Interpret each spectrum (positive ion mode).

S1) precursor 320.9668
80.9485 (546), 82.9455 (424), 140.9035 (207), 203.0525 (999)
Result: Reads as inorganic or metal-containing ion. Retention time: 0.9 min.

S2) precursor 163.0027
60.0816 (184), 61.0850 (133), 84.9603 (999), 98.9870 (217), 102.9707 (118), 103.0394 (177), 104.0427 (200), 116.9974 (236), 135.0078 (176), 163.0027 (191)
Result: Reads as metal adduct ion. Retention time: 0.9 min.

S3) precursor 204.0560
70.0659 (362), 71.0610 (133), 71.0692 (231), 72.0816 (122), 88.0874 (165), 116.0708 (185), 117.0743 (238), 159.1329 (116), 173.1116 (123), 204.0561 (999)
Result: Small ions: 88.0874 C3H10N3+, 72.0816 C4H10N+, 71.0610 C3H7N2+, 70.0659 C4H8N+. Retention time: 0.9 min.

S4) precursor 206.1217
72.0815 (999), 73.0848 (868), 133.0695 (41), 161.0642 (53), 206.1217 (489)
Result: C8H17N2O4+; most likely C8H16N2O4 as [M+H]+. No structure assigned. Likely class: Carboxylic acids and derivatives. What was isolated is the M+1 isotope of that ion. Retention time: 0.9 min.

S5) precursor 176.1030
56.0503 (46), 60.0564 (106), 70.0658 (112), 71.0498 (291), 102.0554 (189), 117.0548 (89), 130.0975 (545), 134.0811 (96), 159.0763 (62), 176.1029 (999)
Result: [M+H]+ of C6H13N3O3; best candidate, uncertain: 5-Guanidino-2-hydroxypentanoic acid, N=C(N)NCCCC(O)C(=O)O. Retention time: 1.1 min.
Assigned peaks: m/z 176.1029 precursor; m/z 159.0763 C6H11N2O3+ (loss of NH3); m/z 134.0811 C5H12NO3+ (loss of CH2N2); m/z 130.0975 C5H12N3O+ (loss of CH2O2); m/z 117.0548 C5H9O3+ (loss of CH5N3); m/z 102.0554 C4H8NO2+ (loss of C2H6N2O); m/z 71.0498 C4H7O+; m/z 70.0658 C4H8N+; m/z 56.0503 C3H6N+
Possible structures for C6H13N3O3 [M+H]+ (probability): 5-Guanidino-2-hydroxypentanoic acid, N=C(N)NCCCC(O)C(=O)O, p=62%; something else, p=38%

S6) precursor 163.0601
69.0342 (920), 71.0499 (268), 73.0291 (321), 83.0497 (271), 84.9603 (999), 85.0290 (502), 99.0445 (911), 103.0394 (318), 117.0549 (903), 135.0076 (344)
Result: The ion is C6H11O5+. This scan alone may not settle the call. Retention time: 1.1 min.
Assigned peaks: m/z 117.0549 C5H9O3+ (loss of CH2O2); m/z 103.0394 C4H7O3+ (loss of C2H4O2); m/z 99.0445 C5H7O2+ (loss of CH2O2 + H2O); m/z 85.0290 C4H5O2+ (loss of C2H6O3); m/z 83.0497 C5H7O+ (loss of CH4O4); m/z 73.0291 C3H5O2+ (loss of C3H6O3); m/z 71.0499 C4H7O+ (loss of C2H4O4); m/z 69.0342 C4H5O+ (loss of C2H6O4)

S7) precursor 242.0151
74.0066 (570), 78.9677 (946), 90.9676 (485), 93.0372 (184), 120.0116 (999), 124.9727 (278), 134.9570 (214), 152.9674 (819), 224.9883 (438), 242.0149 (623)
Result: [M+H]+ of C6H11NO5S2, probably 3-Mercaptolactate-cysteine disulfide, NC(CSSCC(O)C(=O)O)C(=O)O. Likely class: Carboxylic acids and derivatives. Retention time: 1.1 min.
Assigned peaks: m/z 242.0149 precursor; m/z 152.9674 C3H5O3S2+ (loss of C3H7NO2); m/z 134.9570 C3H3O2S2+; m/z 124.9727 C2H5O2S2+; m/z 120.0116 C3H6NO2S+; m/z 93.0372 C3H9OS+; m/z 90.9676 C2H3S2+; m/z 78.9677 CH3S2+; m/z 74.0066 C2H4NS+
Possible structures for C6H11NO5S2 [M+H]+ (probability): 3-Mercaptolactate-cysteine disulfide, NC(CSSCC(O)C(=O)O)C(=O)O, p=75%; something else, p=25%

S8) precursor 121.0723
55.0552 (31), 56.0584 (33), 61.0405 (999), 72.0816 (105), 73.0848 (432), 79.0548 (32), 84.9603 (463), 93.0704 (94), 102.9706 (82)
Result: Possibly a dimer of the ion at 61.0405. Small ions: 72.0816 C4H10N+. Retention time: 1.2 min.

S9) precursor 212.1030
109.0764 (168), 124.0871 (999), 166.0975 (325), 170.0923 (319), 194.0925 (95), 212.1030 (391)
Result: [M+H]+ of C9H13N3O3; best candidate, uncertain: N-Acetyl-1-methyl-histidine, CC(=O)NC(Cc1cn(C)cn1)C(=O)O. Likely class: Carboxylic acids and derivatives. Retention time: 1.2 min.
Assigned peaks: m/z 212.1030 precursor; m/z 194.0925 C9H12N3O2+ (loss of H2O); m/z 170.0923 C7H12N3O2+ (loss of C2H2O); m/z 166.0975 C8H12N3O+ (loss of CH2O2); m/z 124.0871 C6H10N3+ (loss of C3H4O3); m/z 109.0764 C6H9N2+
Possible structures for C9H13N3O3 [M+H]+ (probability): N-Acetyl-1-methyl-histidine, CC(=O)NC(Cc1cn(C)cn1)C(=O)O, p=52%; N-Acetyl-3-methylhistidine, CC(=O)NC(Cc1cncn1C)C(=O)O, p=5%; something else, p=43%

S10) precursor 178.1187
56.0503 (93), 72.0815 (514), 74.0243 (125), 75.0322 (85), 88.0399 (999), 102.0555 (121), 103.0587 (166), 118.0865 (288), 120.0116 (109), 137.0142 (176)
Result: Best ion formula, uncertain: C6H16N3O3+. Retention time: 1.2 min.
Assigned peaks: m/z 118.0865 C5H12NO2+ (loss of CH4N2O); m/z 102.0555 C4H8NO2+ (loss of C2H8N2O); m/z 88.0399 C3H6NO2+ (loss of C3H10N2O); m/z 74.0243 C2H4NO2+; m/z 72.0815 C4H10N+; m/z 56.0503 C3H6N+

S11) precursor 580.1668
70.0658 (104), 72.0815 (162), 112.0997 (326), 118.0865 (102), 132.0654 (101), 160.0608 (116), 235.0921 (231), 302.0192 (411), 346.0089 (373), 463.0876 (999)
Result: Small ions: 160.0608 C6H10NO4+, 118.0865 C5H12NO2+, 72.0815 C4H10N+, 70.0658 C4H8N+. Retention time: 1.2 min.

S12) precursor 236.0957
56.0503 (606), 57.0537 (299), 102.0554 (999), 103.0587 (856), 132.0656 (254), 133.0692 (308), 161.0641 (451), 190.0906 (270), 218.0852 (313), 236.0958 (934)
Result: The ion is C8H15N2O6+. What was isolated is the M+1 isotope of that ion. Retention time: 1.2 min.

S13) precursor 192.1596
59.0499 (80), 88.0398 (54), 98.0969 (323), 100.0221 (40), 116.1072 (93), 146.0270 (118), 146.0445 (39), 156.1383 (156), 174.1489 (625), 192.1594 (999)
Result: [M+H]+ of C9H21NO3, probably Triisopropanolamine, CC(O)CN(CC(C)O)CC(C)O. Likely class: Organonitrogen compounds. Retention time: 1.3 min.
Assigned peaks: m/z 192.1594 precursor; m/z 174.1489 C9H20NO2+ (loss of H2O); m/z 156.1383 C9H18NO+ (loss of 2 H2O); m/z 116.1072 C6H14NO+ (loss of C3H8O2); m/z 98.0969 C6H12N+ (loss of C3H10O3); m/z 88.0398 C3H6NO2+; m/z 59.0499 C3H7O+
Possible structures for C9H21NO3 [M+H]+ (probability): Triisopropanolamine, CC(O)CN(CC(C)O)CC(C)O, p=86%; something else, p=14%

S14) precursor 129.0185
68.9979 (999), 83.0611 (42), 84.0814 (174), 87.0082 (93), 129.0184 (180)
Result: Mass differences fit C2H4O2 to 68.9979. Small ions: 87.0082 C3H3O3+. Retention time: 1.3 min.

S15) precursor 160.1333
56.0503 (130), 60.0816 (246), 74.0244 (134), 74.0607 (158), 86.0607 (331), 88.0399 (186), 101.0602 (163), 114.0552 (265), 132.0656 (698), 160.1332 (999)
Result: The ion is C8H18NO2+. Retention time: 1.3 min.
Assigned peaks: m/z 160.1332 precursor; m/z 101.0602 C5H9O2+ (loss of C3H9N); m/z 88.0399 C3H6NO2+ (loss of C5H12); m/z 86.0607 C4H8NO+ (loss of C4H10O); m/z 74.0607 C3H8NO+ (loss of C5H10O); m/z 74.0244 C2H4NO2+ (loss of C6H14); m/z 60.0816 C3H10N+; m/z 56.0503 C3H6N+

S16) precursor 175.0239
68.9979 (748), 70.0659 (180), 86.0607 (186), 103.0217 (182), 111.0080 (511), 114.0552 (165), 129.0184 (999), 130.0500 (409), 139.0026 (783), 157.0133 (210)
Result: Mass differences fit H2O to 157.0133, 2 H2O to 139.0026, CH2O2 to 129.0184, CH2O2 + H2O to 111.0080. Small ions: 111.0080 C5H3O3+. Retention time: 1.4 min.

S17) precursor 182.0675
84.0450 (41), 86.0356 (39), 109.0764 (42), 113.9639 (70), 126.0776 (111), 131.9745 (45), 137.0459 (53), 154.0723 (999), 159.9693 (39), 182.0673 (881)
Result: Best ion formula, uncertain: C6H8N5O2+. Retention time: 1.4 min.
Assigned peaks: m/z 182.0673 precursor; m/z 154.0723 C5H8N5O+ (loss of CO); m/z 137.0459 C5H5N4O+ (loss of CH3NO); m/z 84.0450 C4H6NO+ (loss of C2H2N4O)

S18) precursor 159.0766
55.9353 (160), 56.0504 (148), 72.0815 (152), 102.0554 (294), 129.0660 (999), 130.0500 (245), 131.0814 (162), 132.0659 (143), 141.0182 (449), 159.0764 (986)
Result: Best ion formula, uncertain: C6H11N2O3+. Retention time: 1.4 min.
Assigned peaks: m/z 159.0764 precursor; m/z 132.0659 C5H10NO3+ (loss of HCN); m/z 131.0814 C5H11N2O2+ (loss of CO); m/z 130.0500 C5H8NO3+ (loss of CH3N); m/z 129.0660 C5H9N2O2+ (loss of CH2O); m/z 102.0554 C4H8NO2+ (loss of C2H3NO); m/z 72.0815 C4H10N+ (loss of C2HNO3); m/z 56.0504 C3H6N+

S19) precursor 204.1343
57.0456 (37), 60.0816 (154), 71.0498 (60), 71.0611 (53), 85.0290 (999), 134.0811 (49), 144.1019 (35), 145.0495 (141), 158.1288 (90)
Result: Best ion formula, uncertain: C8H18N3O3+. Retention time: 1.4 min.
Assigned peaks: m/z 158.1288 C7H16N3O+ (loss of CH2O2); m/z 134.0811 C5H12NO3+ (loss of C3H6N2); m/z 85.0290 C4H5O2+; m/z 71.0611 C3H7N2+; m/z 71.0498 C4H7O+; m/z 60.0816 C3H10N+

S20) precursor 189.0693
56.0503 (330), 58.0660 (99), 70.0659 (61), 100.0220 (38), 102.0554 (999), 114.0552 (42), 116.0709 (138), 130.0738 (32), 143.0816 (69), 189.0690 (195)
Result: Best ion formula, uncertain: C7H13N2O2S+. Another ion of the same compound would help confirm this. Retention time: 1.4 min.
Assigned peaks: m/z 189.0690 precursor; m/z 143.0816 C6H11N2O2+ (loss of CH2S); m/z 116.0709 C5H10NO2+ (loss of C2H3NS); m/z 114.0552 C5H8NO2+ (loss of C2H5NS); m/z 102.0554 C4H8NO2+ (loss of C3H5NS); m/z 70.0659 C4H8N+; m/z 58.0660 C3H8N+; m/z 56.0503 C3H6N+

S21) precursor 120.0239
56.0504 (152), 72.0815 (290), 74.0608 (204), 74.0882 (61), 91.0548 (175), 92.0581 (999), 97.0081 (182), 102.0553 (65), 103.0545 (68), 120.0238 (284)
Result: Unknown. Retention time: 1.4 min.

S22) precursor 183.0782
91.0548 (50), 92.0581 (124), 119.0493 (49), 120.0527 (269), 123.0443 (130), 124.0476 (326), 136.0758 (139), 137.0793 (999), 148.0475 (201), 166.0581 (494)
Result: The ion is C11H12NaO+. Another ion of the same compound would help confirm this. Much of the strong signal is not assigned to this ion. Retention time: 1.5 min.

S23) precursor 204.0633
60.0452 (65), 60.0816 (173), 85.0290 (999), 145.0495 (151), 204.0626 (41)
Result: Best ion formula, uncertain: C9H11NNaO3+. Another ion of the same compound would help confirm this. Retention time: 1.5 min.
Assigned peaks: m/z 204.0626 precursor; m/z 145.0495 C7H8NNaO+•; m/z 85.0290 C4H5O2+; m/z 60.0452 C2H6NO+

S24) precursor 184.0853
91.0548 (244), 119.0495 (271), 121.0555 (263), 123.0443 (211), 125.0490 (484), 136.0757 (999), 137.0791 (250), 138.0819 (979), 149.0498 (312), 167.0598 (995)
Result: Mass differences fit NH3 to 167.0598, H2O + NH3 to 149.0498. Small ions: 136.0757 C8H10NO+, 123.0443 C7H7O2+, 91.0548 C7H7+. Retention time: 1.5 min.

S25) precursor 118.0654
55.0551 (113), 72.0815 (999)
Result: The ion is C8H8N+. Much of the strong signal is not assigned to this ion. Retention time: 1.5 min.

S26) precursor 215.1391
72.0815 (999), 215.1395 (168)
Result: C10H19N2O3+; most likely C10H18N2O3 as [M+H]+. No structure assigned. Retention time: 1.5 min.
Assigned peaks: m/z 215.1395 precursor; m/z 72.0815 C4H10N+

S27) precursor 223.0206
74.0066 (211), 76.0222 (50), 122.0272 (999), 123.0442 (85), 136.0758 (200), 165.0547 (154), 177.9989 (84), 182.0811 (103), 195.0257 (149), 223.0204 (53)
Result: The ion is C6H11N2O3S2+. Likely class: Carboxylic acids and derivatives. Retention time: 1.5 min.
Assigned peaks: m/z 223.0204 precursor; m/z 195.0257 C5H11N2O2S2+ (loss of CO); m/z 177.9989 C5H8NO2S2+ (loss of CH3NO); m/z 122.0272 C3H8NO2S+; m/z 76.0222 C2H6NS+; m/z 74.0066 C2H4NS+
Possible structures (probability): Cystine, NC(CSSCC(N)C(=O)O)C(=O)O as [M+H-H2O]+, p=30%; 7-amino-6-oxo-1,2,5-dithiazocane-4-carboxylic acid, NC1CSSCC(C(=O)O)NC1=O as [M+H]+, p=14%; 3,8-diamino-1,5,6-oxadithionane-2,9-dione, NC1CSSCC(N)C(=O)OC1=O as [M+H]+, p=4%; something else, p=52%

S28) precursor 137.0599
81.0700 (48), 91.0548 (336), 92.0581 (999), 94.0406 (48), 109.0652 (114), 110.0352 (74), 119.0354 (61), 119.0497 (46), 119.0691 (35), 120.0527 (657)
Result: C8H9O2+; most likely C8H8O2 as [M+H]+. No structure assigned. Retention time: 1.5 min.

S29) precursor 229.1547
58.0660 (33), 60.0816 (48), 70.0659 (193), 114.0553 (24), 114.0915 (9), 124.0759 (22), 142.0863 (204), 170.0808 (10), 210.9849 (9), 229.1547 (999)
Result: [M]+ of C11H21N2O3, probably Tmap, CC(C(=O)N1CCCC1C(=O)[O-])[N+](C)(C)C. Likely class: Carboxylic acids and derivatives. Retention time: 1.5 min.
Assigned peaks: m/z 229.1547 precursor; m/z 142.0863 C7H12NO2+ (loss of C4H9NO); m/z 124.0759 C7H10NO+; m/z 114.0915 C6H12NO+; m/z 114.0553 C5H8NO2+; m/z 70.0659 C4H8N+ pyrrolinium (proline/pyrrolidine immonium); m/z 60.0816 C3H10N+ protonated trimethylamine; m/z 58.0660 C3H8N+
Possible structures for C11H20N2O3 [M]+ (probability): Tmap, CC(C(=O)N1CCCC1C(=O)[O-])[N+](C)(C)C, p=70%; something else, p=30%

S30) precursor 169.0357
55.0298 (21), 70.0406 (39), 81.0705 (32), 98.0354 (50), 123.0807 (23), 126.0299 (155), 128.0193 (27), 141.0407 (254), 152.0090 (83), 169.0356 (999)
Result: [M+H]+ of C5H4N4O3, probably Uric acid, O=c1[nH]c(=O)c2[nH]c(O)nc2[nH]1. Likely class: Imidazopyrimidines. Retention time: 1.5 min.
Assigned peaks: m/z 169.0356 precursor; m/z 141.0407 C4H5N4O2+ (loss of CO); m/z 126.0299 C4H4N3O2+ (loss of HNCO); m/z 98.0354 C3H4N3O+ (loss of C2HNO2); m/z 55.0298 C2H3N2+
Possible structures for C5H4N4O3 [M+H]+ (probability): Uric acid, O=c1[nH]c(=O)c2[nH]c(O)nc2[nH]1, p=86%; 2,4-dihydro-1H-pyrazolo[4,3-d]pyrimidine-3,5,7-trione, O=c1[nH]c(=O)c2[nH][nH]c(=O)c2[nH]1, p=4%; something else, p=10%

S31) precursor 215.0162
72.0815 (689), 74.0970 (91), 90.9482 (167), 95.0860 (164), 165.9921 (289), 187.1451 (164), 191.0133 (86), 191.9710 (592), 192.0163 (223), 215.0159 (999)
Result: Unknown. Retention time: 1.5 min.

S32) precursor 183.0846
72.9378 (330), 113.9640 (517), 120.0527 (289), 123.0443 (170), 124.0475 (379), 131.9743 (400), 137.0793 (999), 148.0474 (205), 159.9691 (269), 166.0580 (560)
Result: The ion is C9H12NO3+. What was isolated is the M+1 isotope of that ion. Retention time: 1.6 min.

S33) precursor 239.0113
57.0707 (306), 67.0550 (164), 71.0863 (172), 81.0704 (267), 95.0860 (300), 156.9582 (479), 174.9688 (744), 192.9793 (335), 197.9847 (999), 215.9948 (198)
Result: No confident match or formula. Retention time: 1.6 min.

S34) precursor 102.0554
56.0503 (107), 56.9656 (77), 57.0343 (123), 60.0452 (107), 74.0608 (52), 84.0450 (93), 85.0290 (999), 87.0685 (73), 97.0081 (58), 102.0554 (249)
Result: C4H8NO2+; most likely C4H7NO2 as [M+H]+. No structure assigned. Retention time: 1.7 min.
Assigned peaks: m/z 102.0554 precursor; m/z 85.0290 C4H5O2+ (loss of NH3); m/z 84.0450 C4H6NO+ (loss of H2O); m/z 74.0608 C3H8NO+ (loss of CO); m/z 60.0452 C2H6NO+ (loss of C2H2O); m/z 57.0343 C3H5O+ (loss of CH3NO); m/z 56.0503 C3H6N+ (loss of CH2O2)
Possible structures for C4H7NO2 [M+H]+ (probability): Acetoacetamide, CC(=O)CC(N)=O, p=27%; something else, p=73%

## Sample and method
Species: Homo sapiens
Study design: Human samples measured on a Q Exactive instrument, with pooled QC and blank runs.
Sample: method: Q Exactive
Project: data grenoble-08-06-2020-blabla
